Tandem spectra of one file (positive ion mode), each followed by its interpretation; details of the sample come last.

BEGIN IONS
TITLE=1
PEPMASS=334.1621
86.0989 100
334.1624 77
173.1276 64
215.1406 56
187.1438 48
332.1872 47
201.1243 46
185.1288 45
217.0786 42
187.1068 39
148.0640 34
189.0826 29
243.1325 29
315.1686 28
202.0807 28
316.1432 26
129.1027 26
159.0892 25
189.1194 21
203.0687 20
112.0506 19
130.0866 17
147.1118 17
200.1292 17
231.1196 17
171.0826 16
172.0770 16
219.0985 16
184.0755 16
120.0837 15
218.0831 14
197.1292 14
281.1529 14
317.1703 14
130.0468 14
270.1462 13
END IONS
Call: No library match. Formula: undetermined. Neutral losses: CH2O2 + H2O to 270.1462. Low-mass fragments fit 112.0506 C4H6N3O+. Observed at 94 s.

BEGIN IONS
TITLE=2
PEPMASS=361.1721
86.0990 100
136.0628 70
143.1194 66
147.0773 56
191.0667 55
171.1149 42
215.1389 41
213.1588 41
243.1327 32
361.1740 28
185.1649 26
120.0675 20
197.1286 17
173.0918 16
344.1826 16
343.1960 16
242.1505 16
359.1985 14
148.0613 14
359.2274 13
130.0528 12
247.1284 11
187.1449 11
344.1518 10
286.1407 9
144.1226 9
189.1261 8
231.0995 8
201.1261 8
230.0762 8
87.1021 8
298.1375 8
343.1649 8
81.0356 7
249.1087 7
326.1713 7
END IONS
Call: Ion formula probably C14H25N4O7+. Observed at 103 s.

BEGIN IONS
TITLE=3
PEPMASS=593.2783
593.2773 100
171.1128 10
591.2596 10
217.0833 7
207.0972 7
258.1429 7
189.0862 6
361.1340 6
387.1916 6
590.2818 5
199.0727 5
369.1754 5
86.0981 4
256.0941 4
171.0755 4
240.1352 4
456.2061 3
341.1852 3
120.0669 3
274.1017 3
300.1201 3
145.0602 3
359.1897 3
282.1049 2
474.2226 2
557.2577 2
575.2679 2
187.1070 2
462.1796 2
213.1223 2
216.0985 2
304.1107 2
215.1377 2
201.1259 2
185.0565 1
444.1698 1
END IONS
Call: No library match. Formula: undetermined. Neutral losses: H2O to 575.2679, 2 H2O to 557.2577. Observed at 110 s.

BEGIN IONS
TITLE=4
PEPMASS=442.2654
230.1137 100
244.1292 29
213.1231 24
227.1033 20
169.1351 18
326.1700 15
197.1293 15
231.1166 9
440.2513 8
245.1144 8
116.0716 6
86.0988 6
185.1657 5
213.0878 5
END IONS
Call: Ion C20H36N5O6+, likely [M+H]+ of C20H35N5O6; structure open. Observed at 119 s.
Peak formulas, by exact mass: 245.1144 = C10H17N2O5+ (C10H19N3O lost); 244.1292 = C10H18N3O4+ (C10H18N2O2 lost); 230.1137 = C9H16N3O4+; 227.1033 = C10H15N2O4+; 213.0878 = C9H13N2O4+; 197.1293 = C10H17N2O2+; 185.1657 = C10H21N2O+; 169.1351 = C9H17N2O+; 116.0716 = C5H10NO2+

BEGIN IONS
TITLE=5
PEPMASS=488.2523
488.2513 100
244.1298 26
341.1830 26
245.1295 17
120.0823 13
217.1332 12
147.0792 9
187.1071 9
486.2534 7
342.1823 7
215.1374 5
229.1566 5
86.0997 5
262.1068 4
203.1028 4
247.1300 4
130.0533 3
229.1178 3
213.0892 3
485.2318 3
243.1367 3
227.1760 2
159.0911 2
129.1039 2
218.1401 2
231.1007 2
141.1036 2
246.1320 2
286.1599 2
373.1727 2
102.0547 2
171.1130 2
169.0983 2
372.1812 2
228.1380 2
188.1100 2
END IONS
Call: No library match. Formula: undetermined. Low-mass fragments fit 141.1036 C7H13N2O+, 102.0547 C4H8NO2+. Observed at 135 s.

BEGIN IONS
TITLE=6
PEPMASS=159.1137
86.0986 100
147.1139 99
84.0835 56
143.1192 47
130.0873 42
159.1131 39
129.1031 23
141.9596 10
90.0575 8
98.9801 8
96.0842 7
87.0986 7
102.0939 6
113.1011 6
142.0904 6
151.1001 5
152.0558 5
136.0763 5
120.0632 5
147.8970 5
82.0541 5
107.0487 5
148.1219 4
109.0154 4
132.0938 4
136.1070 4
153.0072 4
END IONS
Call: Ion formula probably C7H15N2O2+. Possibly formed in the source. Observed at 140 s.

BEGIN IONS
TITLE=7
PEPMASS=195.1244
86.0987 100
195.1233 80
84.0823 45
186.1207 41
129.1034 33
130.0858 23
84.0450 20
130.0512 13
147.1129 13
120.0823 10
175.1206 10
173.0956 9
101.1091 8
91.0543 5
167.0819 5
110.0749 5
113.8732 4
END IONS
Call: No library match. Formula: undetermined. Low-mass fragments fit 129.1034 C6H13N2O+, 84.0450 C4H6NO+. Often a marker: 84.0450 (glutamate or glutamine fragment); isomers are possible. Observed at 142 s.

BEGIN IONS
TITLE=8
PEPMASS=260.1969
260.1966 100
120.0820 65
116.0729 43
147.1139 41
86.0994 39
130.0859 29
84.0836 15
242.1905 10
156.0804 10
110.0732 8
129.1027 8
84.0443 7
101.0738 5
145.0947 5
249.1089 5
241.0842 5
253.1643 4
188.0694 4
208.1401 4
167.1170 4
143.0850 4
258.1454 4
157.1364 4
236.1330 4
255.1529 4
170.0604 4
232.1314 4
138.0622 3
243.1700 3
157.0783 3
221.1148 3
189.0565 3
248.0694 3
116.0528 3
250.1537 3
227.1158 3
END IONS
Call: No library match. Formula: undetermined. Low-mass fragments fit 84.0443 C4H6NO+. Observed at 147 s.

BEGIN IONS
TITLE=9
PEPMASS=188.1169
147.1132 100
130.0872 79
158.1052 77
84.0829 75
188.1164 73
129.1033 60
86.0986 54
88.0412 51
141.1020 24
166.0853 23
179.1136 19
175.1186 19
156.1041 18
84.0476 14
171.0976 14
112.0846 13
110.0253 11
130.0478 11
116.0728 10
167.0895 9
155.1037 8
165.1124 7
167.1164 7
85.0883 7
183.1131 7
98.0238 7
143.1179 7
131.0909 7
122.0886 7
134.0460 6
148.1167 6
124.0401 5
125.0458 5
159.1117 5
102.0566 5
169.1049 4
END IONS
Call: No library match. Formula: undetermined. Low-mass fragments fit 147.1132 C6H15N2O2+, 130.0872 C6H12NO2+, 129.1033 C6H13N2O+. Observed at 149 s.

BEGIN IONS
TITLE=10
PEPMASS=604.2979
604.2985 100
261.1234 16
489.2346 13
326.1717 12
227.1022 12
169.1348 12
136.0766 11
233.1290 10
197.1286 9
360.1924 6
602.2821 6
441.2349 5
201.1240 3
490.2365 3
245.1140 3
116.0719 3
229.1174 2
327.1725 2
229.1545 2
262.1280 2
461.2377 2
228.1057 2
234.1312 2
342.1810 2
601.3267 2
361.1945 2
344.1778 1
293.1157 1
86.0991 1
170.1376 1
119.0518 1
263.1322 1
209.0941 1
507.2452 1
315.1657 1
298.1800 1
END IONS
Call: [M+H]+ of C29H41N5O9; probably beta-casochemotide-1, CC(C)C(NC(=O)C1CCCN1C(=O)C(N)Cc1ccc(O)cc1)C(=O)NC(CCC(=O)O)C(=O)N1CCCC1C(=O)O or a near isomer. Likely class: Polypeptides. Observed at 151 s.
Candidates for C29H41N5O9 [M+H]+, with the chance of each: 0.73 beta-casochemotide-1, CC(C)C(NC(=O)C1CCCN1C(=O)C(N)Cc1ccc(O)cc1)C(=O)NC(CCC(=O)O)C(=O)N1CCCC1C(=O)O; 0.27 something else
Peak formulas, by exact mass: 604.2985 = precursor; 507.2452 = C24H35N4O8+ (C5H7NO lost); 489.2346 = C24H33N4O7+ (C5H9NO2 lost); 461.2377 = C20H35N3O9+•; 441.2349 = C20H33N4O7+ (C9H9NO2 lost); 360.1924 = C19H26N3O4+; 344.1778 = C10H26N5O8+; 342.1810 = C19H24N3O3+; 326.1717 = C15H24N3O5+; 293.1157 = C14H17N2O5+; 261.1234 = C14H17N2O3+; 245.1140 = C10H17N2O5+; 233.1290 = C13H17N2O2+; 229.1174 = C8H15N5O3+•; 201.1240 = C9H17N2O3+; 197.1286 = C10H17N2O2+; 169.1348 = C9H17N2O+; 136.0766 = C8H10NO+; 116.0719 = C5H10NO2+

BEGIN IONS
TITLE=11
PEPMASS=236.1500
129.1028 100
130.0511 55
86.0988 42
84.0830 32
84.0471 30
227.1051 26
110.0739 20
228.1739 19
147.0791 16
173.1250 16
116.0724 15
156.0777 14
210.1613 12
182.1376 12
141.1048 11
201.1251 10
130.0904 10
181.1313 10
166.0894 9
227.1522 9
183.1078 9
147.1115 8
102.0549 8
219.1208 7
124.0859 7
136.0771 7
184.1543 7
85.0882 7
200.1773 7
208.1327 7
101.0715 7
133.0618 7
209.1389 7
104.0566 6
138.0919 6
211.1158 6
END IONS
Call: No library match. Formula: undetermined. Low-mass fragments fit 129.1028 C6H13N2O+, 102.0549 C4H8NO2+, 101.0715 C4H9N2O+. Observed at 152 s.

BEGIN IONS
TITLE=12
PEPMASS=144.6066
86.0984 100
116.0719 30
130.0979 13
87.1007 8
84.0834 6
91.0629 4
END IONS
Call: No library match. Formula: undetermined. Observed at 155 s.

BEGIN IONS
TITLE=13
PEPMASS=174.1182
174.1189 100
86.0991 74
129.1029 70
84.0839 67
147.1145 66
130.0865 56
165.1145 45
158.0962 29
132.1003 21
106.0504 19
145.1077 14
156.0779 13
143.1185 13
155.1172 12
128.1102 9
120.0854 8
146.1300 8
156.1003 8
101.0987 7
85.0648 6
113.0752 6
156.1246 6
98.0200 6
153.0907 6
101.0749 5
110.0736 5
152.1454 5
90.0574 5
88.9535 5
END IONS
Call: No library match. Formula: undetermined. Observed at 157 s.

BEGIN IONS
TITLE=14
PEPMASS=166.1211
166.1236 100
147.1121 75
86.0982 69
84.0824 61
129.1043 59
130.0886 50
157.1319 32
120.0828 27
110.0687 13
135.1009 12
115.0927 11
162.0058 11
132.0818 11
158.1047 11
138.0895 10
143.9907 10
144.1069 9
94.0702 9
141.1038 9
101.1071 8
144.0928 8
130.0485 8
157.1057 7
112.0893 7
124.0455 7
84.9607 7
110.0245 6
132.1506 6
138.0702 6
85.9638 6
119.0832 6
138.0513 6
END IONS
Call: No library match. Formula: undetermined. Neutral losses: C2H4 to 138.0895. Observed at 157 s.

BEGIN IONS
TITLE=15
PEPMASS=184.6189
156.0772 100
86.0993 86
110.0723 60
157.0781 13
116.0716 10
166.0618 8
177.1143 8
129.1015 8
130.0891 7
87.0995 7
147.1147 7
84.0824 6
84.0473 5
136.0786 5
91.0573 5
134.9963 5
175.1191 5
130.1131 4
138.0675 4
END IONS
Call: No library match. Formula: undetermined. Observed at 158 s.

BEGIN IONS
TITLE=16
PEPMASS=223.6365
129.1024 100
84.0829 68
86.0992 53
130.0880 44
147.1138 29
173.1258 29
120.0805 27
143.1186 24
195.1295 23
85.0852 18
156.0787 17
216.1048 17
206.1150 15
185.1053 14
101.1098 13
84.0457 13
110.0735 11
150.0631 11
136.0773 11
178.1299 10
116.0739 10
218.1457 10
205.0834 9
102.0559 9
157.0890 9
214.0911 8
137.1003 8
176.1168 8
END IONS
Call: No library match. Formula: undetermined. Observed at 163 s.

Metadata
Species: Mus musculus
Instrument: maXis
Material: feces
Genotype: Cd8a knockout
Health: SI, NASH, obese, CD8KO
Time: 11 months
Treatment: high-fat diet
Strain: C57Bl/6
Extract: ethanol-water (9:1)
Method: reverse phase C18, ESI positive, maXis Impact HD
Antibiotics: none
Dataset: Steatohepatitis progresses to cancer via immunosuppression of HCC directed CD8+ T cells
